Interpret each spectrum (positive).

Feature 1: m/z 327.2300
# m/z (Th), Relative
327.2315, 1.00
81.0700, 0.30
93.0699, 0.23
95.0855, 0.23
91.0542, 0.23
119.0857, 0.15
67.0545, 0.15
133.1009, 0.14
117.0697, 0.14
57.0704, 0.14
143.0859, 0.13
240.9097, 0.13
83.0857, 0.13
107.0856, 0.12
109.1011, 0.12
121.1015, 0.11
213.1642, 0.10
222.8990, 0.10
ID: Fragments with one fitting formula: 133.1009 C10H13+, 121.1015 C9H13+, 119.0857 C9H11+, 117.0697 C9H9+, 109.1011 C8H13+, 107.0856 C8H11+, 95.0855 C7H11+, 93.0699 C7H9+, 91.0542 C7H7+, 83.0857 C6H11+, 81.0700 C6H9+, 67.0545 C5H7+, 57.0704 C4H9+. Possible markers: 91.0542 (benzyl or tropylium). Candidate ion formulas, none certain: C20H32NaO2+ (91% of fragment height). tR 6.5 min.

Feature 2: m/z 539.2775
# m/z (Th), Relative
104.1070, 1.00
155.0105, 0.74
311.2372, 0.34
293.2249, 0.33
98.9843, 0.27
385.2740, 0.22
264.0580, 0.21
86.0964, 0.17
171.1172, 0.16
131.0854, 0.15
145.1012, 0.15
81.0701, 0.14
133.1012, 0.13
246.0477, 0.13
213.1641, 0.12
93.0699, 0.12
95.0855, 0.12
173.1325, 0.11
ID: Fragments with one fitting formula: 173.1325 C13H17+, 171.1172 C13H15+, 145.1012 C11H13+, 133.1012 C10H13+, 131.0854 C10H11+, 104.1070 C5H14NO+, 95.0855 C7H11+, 93.0699 C7H9+, 86.0964 C5H12N+, 81.0701 C6H9+. Possible markers: 104.1070 (choline). tR 6.2 min.

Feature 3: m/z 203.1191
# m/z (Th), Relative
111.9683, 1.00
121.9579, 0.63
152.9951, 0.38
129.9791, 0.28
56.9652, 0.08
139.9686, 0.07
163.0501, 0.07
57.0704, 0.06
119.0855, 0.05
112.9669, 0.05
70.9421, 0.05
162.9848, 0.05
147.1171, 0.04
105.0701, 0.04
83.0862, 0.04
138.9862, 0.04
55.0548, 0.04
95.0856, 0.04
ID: Fragments with one fitting formula: 119.0855 C9H11+, 57.0704 C4H9+. tR 6.9 min.

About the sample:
Species: Mus musculus
MS platform: Q Exactive
Preparation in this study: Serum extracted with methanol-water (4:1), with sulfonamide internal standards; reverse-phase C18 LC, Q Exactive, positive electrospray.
Sample: health: healthy; material: serum; strain: C57BL/6N; method: C18 reverse phase, positive mode, Q Exactive; treatment: control (no sleep deprivation); extract: methanol-water (4:1)
Dataset: ONR Primary - plasma
